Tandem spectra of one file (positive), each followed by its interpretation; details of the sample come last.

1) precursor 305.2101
strong (>30%): 305.2103 [C19H29O3+ precursor]
medium (5-30%): 107.0850 [C8H11+] 109.0647 [C7H9O+] 159.1164 [C12H15+] 180.1013 287.1989
weak (<5%): 74.0238 79.0544 [C6H7+] 81.0698 [C6H9+] 93.0695 [C7H9+] 95.0854 [C7H11+] 105.0698 [C8H9+] 109.0172 109.1007 [C8H13+] 119.0853 [C9H11+] 121.1003 [C9H13+] 123.0803 [C8H11O+] 131.0853 [C10H11+] 133.1010 [C10H13+] 135.1165 [C10H15+] 145.1013 [C11H13+] 147.1172 [C11H15+] 149.1325 [C11H17+] 157.1011 [C12H13+] 161.1325 [C12H17+] 177.1271 [C12H17O+] 183.1168 187.1476 [C14H19+] 219.8118 227.1790 [C17H23+ (C2H6O3 lost)] 241.1926 245.1894 [C17H25O+ (C2H4O2 lost)] 269.1889 [C19H25O+ (2 H2O lost)]
Annotation?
C19H29O3+; most likely C19H28O3 as [M+H]+. No structure assigned. Observed at 3.9 min.
Structure candidates for C19H28O3 [M+H]+, most likely first: CC12CCC(=O)C=C1CCC1C2CCC2(C)C1CCC2(O)O 7%; CC1=CC(=O)CC2C1(C)CCC1CC(CC(=O)O)CCC12C 5%; CC12CCC3C(CCC4=CC(=O)CCC43C)C1C(O)(O)CC2 3%; other 85%

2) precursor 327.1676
strong (>30%): 202.0838 [C10H13NNaO2+] 327.1675 [C17H24N2NaO3+ precursor]
medium (5-30%): 253.1961 303.6699
weak (<5%): 51.9472 66.0707 230.1156 [C12H17NNaO2+ (C5H7NO lost)] 266.1541 308.2552
Best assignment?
Ion formula probably C17H24N2NaO3+. Observed at 3.9 min.

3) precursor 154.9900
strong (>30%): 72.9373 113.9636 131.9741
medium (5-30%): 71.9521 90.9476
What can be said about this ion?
Reads as inorganic or metal-containing ion. Observed at 3.9 min.

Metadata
Sample origin: Rattus
MS platform: Q Exactive
Preparation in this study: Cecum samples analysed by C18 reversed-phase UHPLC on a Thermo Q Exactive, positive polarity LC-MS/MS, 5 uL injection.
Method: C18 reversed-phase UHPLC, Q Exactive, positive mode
Material: cecum
Dataset: SEED - Rat Cecum
Accession: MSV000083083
